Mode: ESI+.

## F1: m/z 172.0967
- tall (> 25 %): 172.0965 [C8H14NO3+ precursor],166.9871,148.9765,83.0487 [C5H7O+ (C3H7NO2 lost)]
- medium (5–25 %): 144.1014 [C7H14NO2+ (CO lost)],130.9660,128.0701 [C6H10NO2+ (C2H4O lost)],127.0749 [C7H11O2+ (CH3NO lost)]
- short (≤ 5 %): 167.0130,139.0176,131.9742,125.9602,110.0598,108.9577,107.9498,100.0755 [C5H10NO+ (C3H4O2 lost)]
Result: Best ion formula, uncertain: C8H14NO3+. It comes off at 14.7 min.
Possible structures for C8H13NO3 [M+H]+ (probability): 1,4-dioxa-8-azaspiro[4.5]decane-8-carbaldehyde, O=CN1CCC2(CC1)OCCO2: 30%; other: 70%

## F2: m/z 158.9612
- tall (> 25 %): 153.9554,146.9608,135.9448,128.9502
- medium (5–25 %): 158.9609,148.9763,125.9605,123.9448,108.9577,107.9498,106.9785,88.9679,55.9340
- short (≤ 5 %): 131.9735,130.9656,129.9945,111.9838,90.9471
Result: Reads as inorganic or metal-containing ion. It comes off at 14.7 min.

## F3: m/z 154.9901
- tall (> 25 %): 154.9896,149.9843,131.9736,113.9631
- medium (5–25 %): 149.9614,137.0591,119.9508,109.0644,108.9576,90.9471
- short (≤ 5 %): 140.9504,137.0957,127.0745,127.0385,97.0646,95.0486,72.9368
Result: Reads as inorganic or metal-containing ion. It comes off at 14.7 min.

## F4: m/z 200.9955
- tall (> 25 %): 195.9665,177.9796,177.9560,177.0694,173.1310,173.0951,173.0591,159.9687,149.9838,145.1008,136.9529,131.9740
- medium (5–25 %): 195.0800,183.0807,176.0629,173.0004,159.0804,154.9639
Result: Mass differences fit CO to 173.0004. It comes off at 14.8 min.

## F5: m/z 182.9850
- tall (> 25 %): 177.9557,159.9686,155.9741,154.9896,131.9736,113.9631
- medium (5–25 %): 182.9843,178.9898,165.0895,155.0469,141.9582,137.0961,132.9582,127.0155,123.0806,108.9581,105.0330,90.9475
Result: Reads as inorganic or metal-containing ion. It comes off at 14.8 min.

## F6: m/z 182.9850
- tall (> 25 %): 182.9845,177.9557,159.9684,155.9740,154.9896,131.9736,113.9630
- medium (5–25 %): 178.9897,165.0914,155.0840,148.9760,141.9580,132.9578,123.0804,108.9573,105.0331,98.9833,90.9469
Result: Reads as inorganic or metal-containing ion. It comes off at 14.9 min.

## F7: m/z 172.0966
- tall (> 25 %): 172.0963 [C8H14NO3+ precursor],83.0486 [C5H7O+ (C3H7NO2 lost)]
- medium (5–25 %): 166.9869,148.9763,144.1012 [C7H14NO2+ (CO lost)],128.0700 [C6H10NO2+ (C2H4O lost)],127.0747 [C7H11O2+ (CH3NO lost)]
- short (≤ 5 %): 167.0128,154.0847,139.0175,130.9656,125.9605,110.0592,107.9500,100.0748 [C5H10NO+ (C3H4O2 lost)]
Result: Best ion formula, uncertain: C8H14NO3+. It comes off at 14.9 min.
Possible structures for C8H13NO3 [M+H]+ (probability): 1,4-dioxa-8-azaspiro[4.5]decane-8-carbaldehyde, O=CN1CCC2(CC1)OCCO2: 30%; other: 70%

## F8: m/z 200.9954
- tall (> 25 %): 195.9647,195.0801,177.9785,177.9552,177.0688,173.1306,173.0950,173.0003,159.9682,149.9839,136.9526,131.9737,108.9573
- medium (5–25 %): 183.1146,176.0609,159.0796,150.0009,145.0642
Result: Mass differences fit CO to 173.0003. It comes off at 14.9 min.

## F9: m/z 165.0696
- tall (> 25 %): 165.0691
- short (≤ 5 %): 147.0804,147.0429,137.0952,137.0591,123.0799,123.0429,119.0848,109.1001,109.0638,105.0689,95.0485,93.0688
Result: No annotation. It comes off at 14.9 min.

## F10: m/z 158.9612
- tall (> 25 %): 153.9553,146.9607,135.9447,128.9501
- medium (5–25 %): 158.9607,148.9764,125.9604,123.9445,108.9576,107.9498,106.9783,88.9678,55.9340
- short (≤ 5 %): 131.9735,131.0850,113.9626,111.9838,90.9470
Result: Reads as inorganic or metal-containing ion. It comes off at 14.9 min.

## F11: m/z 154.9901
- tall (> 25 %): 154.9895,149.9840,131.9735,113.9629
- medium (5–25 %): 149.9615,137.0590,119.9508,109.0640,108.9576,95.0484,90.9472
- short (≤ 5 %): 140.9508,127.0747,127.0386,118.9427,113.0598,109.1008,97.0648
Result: Reads as inorganic or metal-containing ion. It comes off at 15.0 min.

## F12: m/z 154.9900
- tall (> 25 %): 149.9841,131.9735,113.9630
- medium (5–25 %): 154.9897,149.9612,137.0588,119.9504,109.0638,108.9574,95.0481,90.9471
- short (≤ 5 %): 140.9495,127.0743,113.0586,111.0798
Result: Reads as inorganic or metal-containing ion. It comes off at 15.0 min.

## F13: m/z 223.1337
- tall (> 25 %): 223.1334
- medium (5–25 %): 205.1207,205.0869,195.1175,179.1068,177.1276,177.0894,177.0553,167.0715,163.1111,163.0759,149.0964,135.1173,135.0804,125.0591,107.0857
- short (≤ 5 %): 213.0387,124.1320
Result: Mass differences fit CH2O2 to 177.1276, C4H8 to 167.0715, C2H4O2 to 163.1111. Low-mass fragments fit 163.1111 C11H15O+, 125.0591 C7H9O2+. It comes off at 15.1 min.

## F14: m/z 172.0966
- tall (> 25 %): 172.0965 [C8H14NO3+ precursor],83.0486 [C5H7O+ (C3H7NO2 lost)]
- medium (5–25 %): 144.1012 [C7H14NO2+ (CO lost)],128.0697 [C6H10NO2+ (C2H4O lost)],127.0747 [C7H11O2+ (CH3NO lost)]
- short (≤ 5 %): 166.9869,148.9771,123.0768,120.0919,107.0060,100.0754 [C5H10NO+ (C3H4O2 lost)],97.8854,76.9027,75.9401,74.9664,69.9191
Result: Likely formula C8H13NO3 ([M+H]+, ion C8H14NO3+). It comes off at 15.1 min.
Possible structures for C8H13NO3 [M+H]+ (probability): 1,4-dioxa-8-azaspiro[4.5]decane-8-carbaldehyde, O=CN1CCC2(CC1)OCCO2: 22%; 1,4-dioxa-9-azaspiro[4.5]decane-9-carbaldehyde, O=CN1CCCC2(C1)OCCO2: 7%; other: 71%

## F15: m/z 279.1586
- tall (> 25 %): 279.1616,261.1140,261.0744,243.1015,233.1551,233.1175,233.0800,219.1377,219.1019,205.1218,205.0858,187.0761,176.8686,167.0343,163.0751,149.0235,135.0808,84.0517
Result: Likely formula C16H22O4 ([M+H]+, ion C16H23O4+). It comes off at 15.1 min.

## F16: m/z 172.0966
- tall (> 25 %): 172.0971 [C8H14NO3+ precursor],83.0485 [C5H7O+ (C3H7NO2 lost)]
- medium (5–25 %): 144.1014 [C7H14NO2+ (CO lost)],128.0692 [C6H10NO2+ (C2H4O lost)],127.0746 [C7H11O2+ (CH3NO lost)]
- short (≤ 5 %): 160.1271,144.0891,140.0358,139.9558,100.0752 [C5H10NO+ (C3H4O2 lost)],99.9784
Result: Likely formula C8H13NO3 ([M+H]+, ion C8H14NO3+). It comes off at 15.3 min.
Possible structures for C8H13NO3 [M+H]+ (probability): 1,4-dioxa-8-azaspiro[4.5]decane-8-carbaldehyde, O=CN1CCC2(CC1)OCCO2: 22%; 1,4-dioxa-9-azaspiro[4.5]decane-9-carbaldehyde, O=CN1CCCC2(C1)OCCO2: 7%; other: 71%

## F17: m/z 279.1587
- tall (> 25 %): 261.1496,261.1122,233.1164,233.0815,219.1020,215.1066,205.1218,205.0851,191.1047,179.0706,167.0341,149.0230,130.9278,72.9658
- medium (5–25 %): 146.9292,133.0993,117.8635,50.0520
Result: Likely formula C16H22O4 ([M+H]+, ion C16H23O4+). It comes off at 15.3 min.

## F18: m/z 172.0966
- tall (> 25 %): 172.0970 [C8H14NO3+ precursor],83.0486 [C5H7O+ (C3H7NO2 lost)]
- medium (5–25 %): 148.9758,144.1013 [C7H14NO2+ (CO lost)],128.0699 [C6H10NO2+ (C2H4O lost)],127.0747 [C7H11O2+ (CH3NO lost)]
- short (≤ 5 %): 153.0138,152.0317,78.0507,66.9456,58.9480
Result: Likely formula C8H13NO3 ([M+H]+, ion C8H14NO3+). It comes off at 15.4 min.
Possible structures for C8H13NO3 [M+H]+ (probability): 1,4-dioxa-8-azaspiro[4.5]decane-8-carbaldehyde, O=CN1CCC2(CC1)OCCO2: 22%; 1,4-dioxa-9-azaspiro[4.5]decane-9-carbaldehyde, O=CN1CCCC2(C1)OCCO2: 7%; other: 71%

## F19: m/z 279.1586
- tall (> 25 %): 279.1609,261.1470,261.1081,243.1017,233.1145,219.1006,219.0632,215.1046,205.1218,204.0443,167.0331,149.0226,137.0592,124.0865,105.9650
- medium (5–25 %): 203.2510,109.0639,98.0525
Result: Ion formula C16H23O4+; adduct and structure open. It comes off at 15.4 min.

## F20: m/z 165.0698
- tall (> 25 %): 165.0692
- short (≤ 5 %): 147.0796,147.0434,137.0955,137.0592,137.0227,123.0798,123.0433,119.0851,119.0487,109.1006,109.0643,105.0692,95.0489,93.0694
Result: Not annotated. It comes off at 15.5 min.

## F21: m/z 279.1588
- tall (> 25 %): 279.1600 [C16H23O4+ precursor],261.1107,233.1158 [C14H17O3+ (C2H6O lost)],233.0796,219.0998 [C13H15O3+ (C3H8O lost)],219.0620,215.1052 [C14H15O2+ (C2H8O2 lost)],204.0434,201.0903 [C13H13O2+ (C3H10O2 lost)],191.1063 [C12H15O2+ (C4H8O2 lost)],189.1265 [C13H17O+ (C3H6O3 lost)],187.0746,177.0900 [C11H13O2+],167.0332 [C8H7O4+],163.0747 [C10H11O2+],149.0224 [C8H5O3+],128.0780,124.0855
Result: Ion formula C16H23O4+; adduct and structure open. It comes off at 15.6 min.

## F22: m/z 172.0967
- tall (> 25 %): 172.0969 [C8H14NO3+ precursor],83.0485 [C5H7O+ (C3H7NO2 lost)]
- medium (5–25 %): 144.1011 [C7H14NO2+ (CO lost)],128.0699 [C6H10NO2+ (C2H4O lost)],127.0748 [C7H11O2+ (CH3NO lost)]
- short (≤ 5 %): 152.8611,144.9088,131.8813,128.0540,107.9125,100.0747 [C5H10NO+ (C3H4O2 lost)],58.8937
Result: Likely formula C8H13NO3 ([M+H]+, ion C8H14NO3+). It comes off at 15.7 min.
Possible structures for C8H13NO3 [M+H]+ (probability): 1,4-dioxa-8-azaspiro[4.5]decane-8-carbaldehyde, O=CN1CCC2(CC1)OCCO2: 22%; 1,4-dioxa-9-azaspiro[4.5]decane-9-carbaldehyde, O=CN1CCCC2(C1)OCCO2: 7%; other: 71%

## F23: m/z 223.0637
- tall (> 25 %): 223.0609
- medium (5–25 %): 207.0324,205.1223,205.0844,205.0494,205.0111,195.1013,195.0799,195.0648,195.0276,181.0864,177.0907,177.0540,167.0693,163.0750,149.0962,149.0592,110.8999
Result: Probably not a sample metabolite as such: calcium adduct ion, CaC10H15O3+. It comes off at 15.7 min.

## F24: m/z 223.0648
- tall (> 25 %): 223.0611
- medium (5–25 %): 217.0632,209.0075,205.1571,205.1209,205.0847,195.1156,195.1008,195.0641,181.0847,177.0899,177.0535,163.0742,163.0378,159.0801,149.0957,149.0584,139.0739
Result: Probably not a sample metabolite as such: calcium adduct ion, CaC10H15O3+. It comes off at 15.7 min.

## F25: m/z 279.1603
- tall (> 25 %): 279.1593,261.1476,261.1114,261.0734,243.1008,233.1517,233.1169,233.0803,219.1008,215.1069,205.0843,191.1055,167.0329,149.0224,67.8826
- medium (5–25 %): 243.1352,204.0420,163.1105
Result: Mass differences fit C2H6O to 233.1169. It comes off at 15.8 min.

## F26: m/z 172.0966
- tall (> 25 %): 172.0971 [C8H14NO3+ precursor],83.0486 [C5H7O+ (C3H7NO2 lost)]
- medium (5–25 %): 144.1012 [C7H14NO2+ (CO lost)],128.0710 [C6H10NO2+ (C2H4O lost)],127.0746 [C7H11O2+ (CH3NO lost)]
- short (≤ 5 %): 79.9190,73.9830,61.0162,50.9806
Result: Likely formula C8H13NO3 ([M+H]+, ion C8H14NO3+). It comes off at 15.9 min.
Possible structures for C8H13NO3 [M+H]+ (probability): 1,4-dioxa-8-azaspiro[4.5]decane-8-carbaldehyde, O=CN1CCC2(CC1)OCCO2: 22%; 1,4-dioxa-9-azaspiro[4.5]decane-9-carbaldehyde, O=CN1CCCC2(C1)OCCO2: 7%; other: 71%

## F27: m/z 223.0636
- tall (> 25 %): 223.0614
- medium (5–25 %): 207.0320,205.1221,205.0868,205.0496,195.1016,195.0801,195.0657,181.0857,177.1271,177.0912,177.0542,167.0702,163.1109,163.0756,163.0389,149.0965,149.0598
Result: Probably not a sample metabolite as such: calcium adduct ion, CaC10H15O3+. It comes off at 16.0 min.

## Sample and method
Source given for the study: environmental samples
Instrument: LTQ Orbitrap Elite
Setting: coastal pier, diel sampling
Extract: PPL solid-phase extraction
Method: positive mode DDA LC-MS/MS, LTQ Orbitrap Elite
Material: seawater dissolved organic matter
Study: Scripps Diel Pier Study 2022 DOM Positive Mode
